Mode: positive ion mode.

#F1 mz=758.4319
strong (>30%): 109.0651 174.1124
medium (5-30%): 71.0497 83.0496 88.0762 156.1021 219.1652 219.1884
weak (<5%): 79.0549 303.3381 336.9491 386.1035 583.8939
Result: Tentatively Leucomycin A7, CCC(=O)OC1C(C)OC(OC2C(C)OC(OC3C(CC=O)CC(C)C(O)C=CC=CCC(C)OC(=O)CC(O)C3OC)C(O)C2N(C)C)CC1(C)O or a related isomer (C38H63NO14, [M+H]+). (p = 0.52). tR 7.8 min.
Possible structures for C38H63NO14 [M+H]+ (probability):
- Leucomycin A7, CCC(=O)OC1C(C)OC(OC2C(C)OC(OC3C(CC=O)CC(C)C(O)C=CC=CCC(C)OC(=O)CC(O)C3OC)C(O)C2N(C)C)CC1(C)O, p=38%
- none of these, p=62%
Assigned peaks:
- 71.0497: C4H7O+
- 83.0496: C5H7O+
- 88.0762: C4H10NO+
- 109.0651: C7H9O+
- 156.1021: C8H14NO2+
- 174.1124: C8H16NO3+
- 386.1035: C23H16NO5+

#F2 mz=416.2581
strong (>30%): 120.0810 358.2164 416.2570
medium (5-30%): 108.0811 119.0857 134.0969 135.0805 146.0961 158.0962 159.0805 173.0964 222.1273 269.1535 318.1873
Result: Tentatively Metapristone, CC#CC1(O)CCC2C3CCC4=CC(=O)CCC4=C3C(c3ccc(NC)cc3)CC21C (C28H33NO2, [M+H]+). Class: Steroids and steroid derivatives. (p = 0.61). tR 7.6 min.
Possible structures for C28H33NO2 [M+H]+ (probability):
- Metapristone, CC#CC1(O)CCC2C3CCC4=CC(=O)CCC4=C3C(c3ccc(NC)cc3)CC21C, p=61%
- none of these, p=39%
Assigned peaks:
- 108.0811: C7H10N+
- 119.0857: C9H11+
- 120.0810: C8H10N+
- 134.0969: C9H12N+
- 135.0805: C9H11O+
- 146.0961: C10H12N+
- 158.0962: C11H12N+
- 159.0805: C11H11O+
- 173.0964: C12H13O+
- 222.1273: C16H16N+ (loss of C12H18O2)
- 269.1535: C18H21O2+ (loss of C10H13N)
- 358.2164: C25H28NO+ (loss of C3H6O)
- 416.2570: C28H34NO2+ precursor

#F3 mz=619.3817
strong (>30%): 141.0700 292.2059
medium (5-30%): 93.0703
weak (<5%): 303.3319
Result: Fragments with one fitting formula: 141.0700 C11H9+, 93.0703 C7H9+. tR 8.3 min.

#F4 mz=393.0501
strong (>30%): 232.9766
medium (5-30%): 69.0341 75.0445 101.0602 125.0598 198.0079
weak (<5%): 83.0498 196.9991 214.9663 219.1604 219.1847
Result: Ion C16H19Cl2O7+, likely [M+H]+ of C16H18Cl2O7; structure open. (p = 0.87). tR 8.1 min.
Possible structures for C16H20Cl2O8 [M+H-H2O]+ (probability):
- CCc1c(Cl)c(O)c(Cl)c(O)c1C(=O)OC1C(C)OC(O)C(OC)C1O, p=9%
- CCc1c(Cl)c(O)c(Cl)c(O)c1C(=O)OC1C(O)C(C)OC(O)C1OC, p=5%
- none of these, p=86%
Assigned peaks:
- 69.0341: C4H5O+
- 75.0445: C3H7O2+
- 83.0498: C5H7O+
- 101.0602: C5H9O2+
- 125.0598: C7H9O2+
- 214.9663: C9H5Cl2O2+ (loss of C7H14O5)
- 232.9766: C9H7Cl2O3+ (loss of C7H12O4)

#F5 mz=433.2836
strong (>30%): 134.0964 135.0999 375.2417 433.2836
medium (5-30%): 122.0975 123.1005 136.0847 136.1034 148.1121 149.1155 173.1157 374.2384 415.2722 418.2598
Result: Fragments with one fitting formula: 148.1121 C10H14N+, 134.0964 C9H12N+. tR 7.6 min.

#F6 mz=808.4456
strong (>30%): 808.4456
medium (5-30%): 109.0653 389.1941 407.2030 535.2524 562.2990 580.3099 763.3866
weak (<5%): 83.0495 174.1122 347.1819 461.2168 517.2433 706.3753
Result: Likely Turimycin H-5, COC1C(O)CC(=O)OC(C)CC=CC=CC(O)C(C)CC(CC=O)C1OC1OC(C)C(OC2CC(C)(O)C(OC(=O)CC(C)C)C(C)O2)C(N(C)C)C1O (C40H67NO14, [M+Na]+). (p = 0.75). tR 8.0 min.
Possible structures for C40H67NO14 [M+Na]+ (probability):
- Turimycin H-5, COC1C(O)CC(=O)OC(C)CC=CC=CC(O)C(C)CC(CC=O)C1OC1OC(C)C(OC2CC(C)(O)C(OC(=O)CC(C)C)C(C)O2)C(N(C)C)C1O, p=75%
- CCCCC(=O)OC1C(C)OC(OC2C(C)OC(OC3C(CC=O)CC(C)C(O)C=CC=CCC(C)OC(=O)CC(O)C3OC)C(O)C2N(C)C)CC1(C)O, p=6%
- none of these, p=19%
Assigned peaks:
- 83.0495: C5H7O+
- 109.0653: C7H9O+
- 174.1122: C8H16NO3+
- 389.1941: C20H30NaO6+
- 461.2168: C25H33O8+
- 535.2524: C26H40NaO10+
- 562.2990: C28H45NNaO9+
- 580.3099: C28H47NNaO10+
- 763.3866: C38H60NaO14+ (loss of C2H7N)
- 808.4456: C40H67NNaO14+ precursor

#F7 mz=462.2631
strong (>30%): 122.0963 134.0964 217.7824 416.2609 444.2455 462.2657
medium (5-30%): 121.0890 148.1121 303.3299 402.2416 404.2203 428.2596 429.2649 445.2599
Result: Losses from the precursor: C2H4O2 to 402.2416. Fragments with one fitting formula: 148.1121 C10H14N+, 134.0964 C9H12N+, 122.0963 C8H12N+. tR 7.6 min.

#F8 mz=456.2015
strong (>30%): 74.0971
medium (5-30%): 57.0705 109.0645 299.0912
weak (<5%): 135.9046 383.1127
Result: Ion C25H30NO7+, likely [M+H]+ of C25H29NO7; structure open. (p = 0.74). tR 7.5 min.
Possible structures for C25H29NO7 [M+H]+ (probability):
- CCN(CC)C1c2cc3c(cc2C(c2cc(OC)c(O)c(OC)c2)C2C(=O)COC21)OCO3, p=42%
- CCN(CC)C1c2cc3c(cc2C(c2cc(OC)c(O)c(OC)c2)C2C(=O)OCC21)OCO3, p=10%
- none of these, p=48%
Assigned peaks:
- 57.0705: C4H9+
- 74.0971: C4H12N+
- 109.0645: C7H9O+
- 299.0912: C17H15O5+ (loss of C8H15NO2)
- 383.1127: C21H19O7+ (loss of C4H11N)

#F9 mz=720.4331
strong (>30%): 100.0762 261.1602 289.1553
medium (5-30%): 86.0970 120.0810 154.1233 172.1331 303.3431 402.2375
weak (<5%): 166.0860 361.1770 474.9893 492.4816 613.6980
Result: Tentatively Carfilzomib, CC(C)CC(NC(=O)C(CCc1ccccc1)NC(=O)CN1CCOCC1)C(=O)NC(Cc1ccccc1)C(=O)NC(CC(C)C)C(=O)C1(C)CO1 or a related isomer (C40H57N5O7, [M+H]+). Class: Polypeptides. (p = 0.53). tR 7.4 min.
Possible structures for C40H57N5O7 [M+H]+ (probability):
- Carfilzomib, CC(C)CC(NC(=O)C(CCc1ccccc1)NC(=O)CN1CCOCC1)C(=O)NC(Cc1ccccc1)C(=O)NC(CC(C)C)C(=O)C1(C)CO1, p=47%
- none of these, p=53%
Assigned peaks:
- 86.0970: C5H12N+
- 100.0762: C5H10NO+
- 120.0810: C8H10N+
- 154.1233: C9H16NO+
- 172.1331: C9H18NO2+
- 261.1602: C15H21N2O2+
- 289.1553: C16H21N2O3+
- 402.2375: C19H34N2O7+•

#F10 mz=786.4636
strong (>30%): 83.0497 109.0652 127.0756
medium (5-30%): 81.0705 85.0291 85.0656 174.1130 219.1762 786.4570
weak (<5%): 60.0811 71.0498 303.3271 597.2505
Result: [M+H]+ of C40H67NO14; probably Turimycin H-5, COC1C(O)CC(=O)OC(C)CC=CC=CC(O)C(C)CC(CC=O)C1OC1OC(C)C(OC2CC(C)(O)C(OC(=O)CC(C)C)C(C)O2)C(N(C)C)C1O or a near isomer. (p = 0.90). tR 7.3 min.
Assigned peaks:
- 71.0498: C4H7O+
- 81.0705: C6H9+
- 83.0497: C5H7O+
- 85.0291: C4H5O2+
- 85.0656: C5H9O+
- 109.0652: C7H9O+
- 127.0756: C7H11O2+
- 174.1130: C8H16NO3+
- 786.4570: C40H68NO14+ precursor

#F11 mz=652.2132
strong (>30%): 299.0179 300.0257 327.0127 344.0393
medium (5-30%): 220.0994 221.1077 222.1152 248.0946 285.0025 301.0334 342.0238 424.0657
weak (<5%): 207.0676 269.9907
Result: Ion C32H39BrN5O5+, likely [M+H]+ of C32H38BrN5O5; structure open. (p = 0.77). tR 8.1 min.
Possible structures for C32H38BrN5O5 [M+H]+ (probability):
- CC(C)CC1C(=O)N2CCCC2C2(O)OC(NC(=O)C3=CN(C)C4Cc5c(Br)[nH]c6cccc(c56)C4=C3)(C(C)C)C(=O)N12 (in silico), p=7%
- CCC(C)C1C(=O)N2CCCC2C2(O)OC(NC(=O)C3=CN(C)C4Cc5c(Br)[nH]c6cccc(c56)C4=C3)(C(C)C)C(=O)N12 (in silico), p=3%
- none of these, p=90%
Assigned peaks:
- 221.1077: C15H13N2+
- 222.1152: C15H14N2+•
- 248.0946: C16H12N2O+•
- 285.0025: C14H10BrN2+
- 299.0179: C15H12BrN2+
- 300.0257: C15H13BrN2+•
- 301.0334: C15H14BrN2+
- 327.0127: C16H12BrN2O+
- 342.0238: C16H13BrN3O+
- 344.0393: C16H15BrN3O+
- 424.0657: C21H19BrN3O2+

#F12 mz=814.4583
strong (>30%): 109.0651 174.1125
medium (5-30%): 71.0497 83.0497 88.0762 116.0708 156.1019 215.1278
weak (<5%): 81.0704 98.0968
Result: Ion C41H68NO15+, likely [M+H]+ of C41H67NO15; structure open. Class: Carboxylic acids and derivatives. (p = 1.00). tR 7.8 min.
Possible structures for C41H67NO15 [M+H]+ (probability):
- Leucomycin V, 3-acetate 4B-butanoate, CCCC(=O)OC1C(C)OC(OC2C(C)OC(OC3C(CC=O)CC(C)C(O)C=CC=CCC(C)OC(=O)CC(OC(C)=O)C3OC)C(O)C2N(C)C)CC1(C)O, p=19%
- midecamycin, CCC(=O)OC1CC(=O)OC(C)CC=CC=CC(O)C(C)CC(CC=O)C(OC2OC(C)C(OC3CC(C)(O)C(OC(=O)CC)C(C)O3)C(N(C)C)C2O)C1OC, p=13%
- CCCC(=O)OC1C(C)OC(OC2C(C)OC(OC3C(CC=O)CC(C)C(OC(C)=O)C=CC=CCC(C)OC(=O)CC(O)C3OC)C(O)C2N(C)C)CC1(C)O, p=7%
- COC1C(OC(C)=O)CC(=O)OC(C)CC=CC=CC(O)C(C)CC(CC=O)C1OC1OC(C)C(OC2CC(C)(O)C(OC(=O)C(C)C)C(C)O2)C(N(C)C)C1O (in silico), p=7%
- CCCC(=O)OC1(C)CC(OC2C(C)OC(OC3C(CC=O)CC(C)C(O)C=CC=CCC(C)OC(=O)CC(OC(C)=O)C3OC)C(O)C2N(C)C)OC(C)C1O, p=6%
- none of these, p=48%
Assigned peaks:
- 71.0497: C4H7O+
- 83.0497: C5H7O+
- 88.0762: C4H10NO+
- 98.0968: C6H12N+
- 109.0651: C7H9O+
- 116.0708: C5H10NO2+
- 156.1019: C8H14NO2+
- 174.1125: C8H16NO3+
- 215.1278: C11H19O4+

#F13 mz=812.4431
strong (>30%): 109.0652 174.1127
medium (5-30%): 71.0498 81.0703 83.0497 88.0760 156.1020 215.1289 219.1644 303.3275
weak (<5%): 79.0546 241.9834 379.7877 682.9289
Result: Tentatively Midecamycin A3, CCC(=O)OC1CC(=O)OC(C)CC=CC=CC(=O)C(C)CC(CC=O)C(OC2OC(C)C(OC3CC(C)(O)C(OC(=O)CC)C(C)O3)C(N(C)C)C2O)C1OC or a related isomer (C41H65NO15, [M+H]+). (p = 0.52). tR 8.3 min.
Assigned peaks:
- 71.0498: C4H7O+
- 79.0546: C6H7+
- 81.0703: C6H9+
- 83.0497: C5H7O+
- 88.0760: C4H10NO+
- 109.0652: C7H9O+
- 156.1020: C8H14NO2+
- 174.1127: C8H16NO3+
- 215.1289: C11H19O4+

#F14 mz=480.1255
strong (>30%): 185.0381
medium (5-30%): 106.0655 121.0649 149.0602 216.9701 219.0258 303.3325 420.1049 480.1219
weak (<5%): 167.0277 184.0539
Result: Fragments with one fitting formula: 121.0649 C8H9O+, 106.0655 C7H8N+. tR 7.7 min.

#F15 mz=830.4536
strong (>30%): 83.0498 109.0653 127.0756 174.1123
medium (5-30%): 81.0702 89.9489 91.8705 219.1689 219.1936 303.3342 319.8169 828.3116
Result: Tentatively Maridomycin III, CCC(=O)OC1CC(=O)OC(C)CC2OC2C=CC(O)C(C)CC(CC=O)C(OC2OC(C)C(OC3CC(C)(O)C(OC(=O)CC)C(C)O3)C(N(C)C)C2O)C1OC or a related isomer (C41H67NO16, [M+H]+). Class: Carboxylic acids and derivatives. (p = 0.52). tR 7.4 min.
Possible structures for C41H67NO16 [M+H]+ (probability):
- Maridomycin III, CCC(=O)OC1CC(=O)OC(C)CC2OC2C=CC(O)C(C)CC(CC=O)C(OC2OC(C)C(OC3CC(C)(O)C(OC(=O)CC)C(C)O3)C(N(C)C)C2O)C1OC, p=14%
- none of these, p=86%
Assigned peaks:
- 81.0702: C6H9+
- 83.0498: C5H7O+
- 109.0653: C7H9O+
- 127.0756: C7H11O2+
- 174.1123: C8H16NO3+

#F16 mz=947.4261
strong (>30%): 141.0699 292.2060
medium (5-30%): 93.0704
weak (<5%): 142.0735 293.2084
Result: Fragments with one fitting formula: 141.0699 C11H9+, 93.0704 C7H9+. tR 8.3 min.

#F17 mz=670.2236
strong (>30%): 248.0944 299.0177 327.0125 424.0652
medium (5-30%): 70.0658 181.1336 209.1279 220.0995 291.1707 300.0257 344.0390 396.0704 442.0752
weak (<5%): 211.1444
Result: Ion C32H41BrN5O6+, likely [M+H]+ of C32H40BrN5O6; structure open. Class: Ergoline and derivatives. (p = 0.89). tR 7.7 min.
Possible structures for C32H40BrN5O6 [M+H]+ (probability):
- CC(C)CC1C(=O)N2CCCC2C2(O)OC(NC(=O)C3(O)C=C4c5cccc6[nH]c(Br)c(c56)CC4N(C)C3)(C(C)C)C(=O)N12, p=22%
- CC(C)CC1C(=O)N2CCCC2C2(O)OC(NC(=O)C3C=C4c5cccc6[nH]c(Br)c(c56)CC4[N+](C)([O-])C3)(C(C)C)C(=O)N12, p=15%
- CCC(C)C1C(=O)N2CCCC2C2(O)OC(NC(=O)C3(O)C=C4c5cccc6[nH]c(Br)c(c56)CC4N(C)C3)(C(C)C)C(=O)N12 (in silico), p=6%
- none of these, p=57%
Assigned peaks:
- 70.0658: C4H8N+
- 181.1336: C10H17N2O+
- 209.1279: C11H17N2O2+
- 211.1444: C11H19N2O2+
- 291.1707: C16H23N2O3+
- 327.0125: C16H12BrN2O+
- 344.0390: C16H15BrN3O+
- 396.0704: C20H19BrN3O+
- 424.0652: C21H19BrN3O2+

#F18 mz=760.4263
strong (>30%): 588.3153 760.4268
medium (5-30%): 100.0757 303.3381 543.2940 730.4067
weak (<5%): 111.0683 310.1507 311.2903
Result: Tentatively CC(C)CC(NC(=O)C(CCc1ccccc1)NC(=O)CN1CCOCC1)C(=O)NC(Cc1ccccc1)C(=O)NC(CC(C)C)C(=O)C(C)(O)CO or a related isomer (C40H59N5O8, [M+Na]+). Class: Carboxylic acids and derivatives. (p = 0.69). tR 8.2 min.
Possible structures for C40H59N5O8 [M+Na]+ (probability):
- CC(C)CC(NC(=O)C(CCc1ccccc1)NC(=O)CN1CCOCC1)C(=O)NC(Cc1ccccc1)C(=O)NC(CC(C)C)C(=O)C(C)(O)CO, p=69%
- none of these, p=31%
Assigned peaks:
- 100.0757: C5H10NO+
- 588.3153: C31H43N5NaO5+ (loss of C9H16O3)
- 760.4268: C40H59N5NaO8+ precursor

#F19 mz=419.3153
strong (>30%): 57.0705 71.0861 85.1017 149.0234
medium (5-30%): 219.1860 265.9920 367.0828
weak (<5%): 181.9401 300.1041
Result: Ion C26H43O4+, likely [M+H]+ of C26H42O4; structure open. Class: Benzene and substituted derivatives. (p = 0.97). tR 7.7 min.
Possible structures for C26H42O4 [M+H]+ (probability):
- Diisononyl phthalate, CC(C)CCCCCCOC(=O)c1ccccc1C(=O)OCCCCCCC(C)C, p=30%
- Bis(3,5,5-trimethylhexyl) phthalate, CC(CCOC(=O)c1ccccc1C(=O)OCCC(C)CC(C)(C)C)CC(C)(C)C, p=5%
- bis(2,4-dimethylheptyl) benzene-1,2-dicarboxylate, CCCC(C)CC(C)COC(=O)c1ccccc1C(=O)OCC(C)CC(C)CCC, p=3%
- none of these, p=62%
Assigned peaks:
- 57.0705: C4H9+
- 71.0861: C5H11+
- 85.1017: C6H13+
- 149.0234: C8H5O3+

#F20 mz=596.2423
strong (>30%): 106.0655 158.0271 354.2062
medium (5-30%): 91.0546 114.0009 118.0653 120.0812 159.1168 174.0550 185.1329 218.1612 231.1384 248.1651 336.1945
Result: Fragments with one fitting formula: 159.1168 C12H15+, 120.0812 C8H10N+, 118.0653 C8H8N+, 106.0655 C7H8N+, 91.0546 C7H7+. Often a marker: 91.0546 (benzyl or tropylium); isomers are possible. Ranked ion formulas (unconfirmed): C31H38N3O7S+ (88% of fragment height). tR 7.8 min.

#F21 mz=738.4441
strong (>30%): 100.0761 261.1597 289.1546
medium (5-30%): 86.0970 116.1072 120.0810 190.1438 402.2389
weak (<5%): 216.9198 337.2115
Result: [M+H]+ of C40H59N5O8; probably CC(C)CC(NC(=O)C(CCc1ccccc1)NC(=O)CN1CCOCC1)C(=O)NC(Cc1ccccc1)C(=O)NC(CC(C)C)C(=O)C(C)(O)CO or a near isomer. Class: Carboxylic acids and derivatives. (p = 0.74). tR 8.3 min.
Possible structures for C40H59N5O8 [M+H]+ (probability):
- CC(C)CC(NC(=O)C(CCc1ccccc1)NC(=O)CN1CCOCC1)C(=O)NC(Cc1ccccc1)C(=O)NC(CC(C)C)C(=O)C(C)(O)CO, p=74%
- none of these, p=26%
Assigned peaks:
- 86.0970: C5H12N+
- 100.0761: C5H10NO+
- 116.1072: C6H14NO+
- 120.0810: C8H10N+
- 190.1438: C9H20NO3+
- 261.1597: C15H21N2O2+
- 289.1546: C16H21N2O3+
- 402.2389: C22H32N3O4+

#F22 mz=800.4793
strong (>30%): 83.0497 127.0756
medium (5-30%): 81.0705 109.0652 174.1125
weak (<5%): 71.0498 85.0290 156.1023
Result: Tentatively CCCCCC(=O)OC1(C)CC(OC2C(C)OC(OC3C(CC=O)CC(C)C(O)C=CC=CCC(C)OC(=O)CC(O)C3OC)C(O)C2N(C)C)OC(C)C1O or a related isomer (C41H69NO14, [M+H]+). (p = 0.52). tR 8.1 min.
Possible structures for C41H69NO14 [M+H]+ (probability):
- Leucomycin A13, CCCCCC(=O)OC1C(C)OC(OC2C(C)OC(OC3C(CC=O)CC(C)C(O)C=CC=CCC(C)OC(=O)CC(O)C3OC)C(O)C2N(C)C)CC1(C)O, p=19%
- CCC(=O)OC1CC(=O)OC(C)CC=CC=CC(O)C(C)CC(CC)C(OC2OC(C)C(OC3CC(C)(O)C(OC(=O)CC)C(C)O3)C(N(C)C)C2O)C1OC, p=6%
- CCCCCC(=O)OC1(C)CC(OC2C(C)OC(OC3C(CC=O)CC(C)C(O)C=CC=CCC(C)OC(=O)CC(O)C3OC)C(O)C2N(C)C)OC(C)C1O, p=3%
- none of these, p=72%
Assigned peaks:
- 81.0705: C6H9+
- 83.0497: C5H7O+
- 109.0652: C7H9O+
- 127.0756: C7H11O2+
- 174.1125: C8H16NO3+

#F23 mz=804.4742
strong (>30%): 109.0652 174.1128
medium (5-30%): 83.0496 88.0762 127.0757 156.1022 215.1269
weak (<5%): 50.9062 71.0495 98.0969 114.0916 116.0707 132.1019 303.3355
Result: Ion formula probably C40H70NO15+. (p = 0.89). tR 7.4 min.
Assigned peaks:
- 71.0495: C4H7O+
- 83.0496: C5H7O+
- 88.0762: C4H10NO+
- 98.0969: C6H12N+
- 109.0652: C7H9O+
- 127.0757: C7H11O2+
- 132.1019: C6H14NO2+
- 156.1022: C8H14NO2+
- 174.1128: C8H16NO3+

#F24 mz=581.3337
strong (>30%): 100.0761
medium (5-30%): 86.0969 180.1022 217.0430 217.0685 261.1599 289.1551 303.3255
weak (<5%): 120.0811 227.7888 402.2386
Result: [M+H]+ of C32H44N4O6; probably COC(=O)C(Cc1ccccc1)NC(=O)C(CC(C)C)NC(=O)C(CCc1ccccc1)NC(=O)CN1CCOCC1 or a near isomer. Class: Carboxylic acids and derivatives. (p = 0.74). tR 8.2 min.
Possible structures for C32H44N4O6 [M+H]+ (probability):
- COC(=O)C(Cc1ccccc1)NC(=O)C(CC(C)C)NC(=O)C(CCc1ccccc1)NC(=O)CN1CCOCC1, p=74%
- none of these, p=26%
Assigned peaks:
- 86.0969: C5H12N+
- 100.0761: C5H10NO+
- 180.1022: C10H14NO2+
- 261.1599: C15H21N2O2+
- 289.1551: C16H21N2O3+
- 402.2386: C22H32N3O4+ (loss of C10H13NO2)

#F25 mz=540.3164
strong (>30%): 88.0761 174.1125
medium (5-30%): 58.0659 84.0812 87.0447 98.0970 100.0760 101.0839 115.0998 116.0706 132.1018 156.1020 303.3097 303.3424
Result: Ion C28H46NO9+, likely [M+H]+ of C28H45NO9; structure open. Class: Organooxygen compounds. (p = 0.85). tR 7.5 min.
Possible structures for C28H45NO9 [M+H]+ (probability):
- COC1C=CC(=O)OC(C)CC=CC=CC(O)C(C)CC(CC=O)C1OC1OC(C)C(O)C(N(C)C)C1O, p=16%
- none of these, p=84%
Assigned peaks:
- 58.0659: C3H8N+
- 84.0812: C5H10N+
- 87.0447: C4H7O2+
- 88.0761: C4H10NO+
- 98.0970: C6H12N+
- 100.0760: C5H10NO+
- 116.0706: C5H10NO2+
- 132.1018: C6H14NO2+
- 156.1020: C8H14NO2+
- 174.1125: C8H16NO3+

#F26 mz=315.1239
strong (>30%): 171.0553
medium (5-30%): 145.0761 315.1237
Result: Likely 1,3-di(quinolin-6-yl)urea, O=C(Nc1ccc2ncccc2c1)Nc1ccc2ncccc2c1 (C19H14N4O, [M+H]+). Class: Quinolines and derivatives. (p = 0.70). tR 7.9 min.
Possible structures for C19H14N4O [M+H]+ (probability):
- 1,3-di(quinolin-6-yl)urea, O=C(Nc1ccc2ncccc2c1)Nc1ccc2ncccc2c1, p=70%
- none of these, p=30%
Assigned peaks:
- 145.0761: C9H9N2+ (piece *Nc1ccc2ncccc2c1)
- 171.0553: C10H7N2O+ (piece *C(=O)Nc1ccc2ncccc2c1)
- 315.1237: C19H15N4O+ precursor

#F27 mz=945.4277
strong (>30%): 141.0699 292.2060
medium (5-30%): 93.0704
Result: Fragments with one fitting formula: 141.0699 C11H9+, 93.0704 C7H9+. tR 8.3 min.

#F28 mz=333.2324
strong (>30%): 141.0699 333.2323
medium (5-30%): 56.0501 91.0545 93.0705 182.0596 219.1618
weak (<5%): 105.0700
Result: Ion C23H29N2+, likely [M+H]+ of C23H28N2; structure open. Class: Naphthalenes. (p = 0.82). tR 8.3 min.
Assigned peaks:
- 56.0501: C3H6N+
- 91.0545: C7H7+
- 93.0705: C7H9+
- 141.0699: C11H9+ (loss of C12H20N2)
- 333.2323: C23H29N2+ precursor

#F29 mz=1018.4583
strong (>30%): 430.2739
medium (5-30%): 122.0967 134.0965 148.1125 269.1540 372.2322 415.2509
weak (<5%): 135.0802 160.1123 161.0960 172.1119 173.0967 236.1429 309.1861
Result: Fragments with one fitting formula: 148.1125 C10H14N+, 134.0965 C9H12N+, 122.0967 C8H12N+. tR 7.6 min.

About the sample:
Acquired on: Q Exactive HF
Preparation in this study: Mixture of known natural product standards analysed on a Q Exactive HF with DDA MS/MS or all-ion fragmentation.
This injection: run type: standard; material: mixture of known natural products; method: data dependent acquisition MS/MS (DDA), Q Exactive HF
Study: DDA MS/MS and AIF of a mixture of known Natural Products.
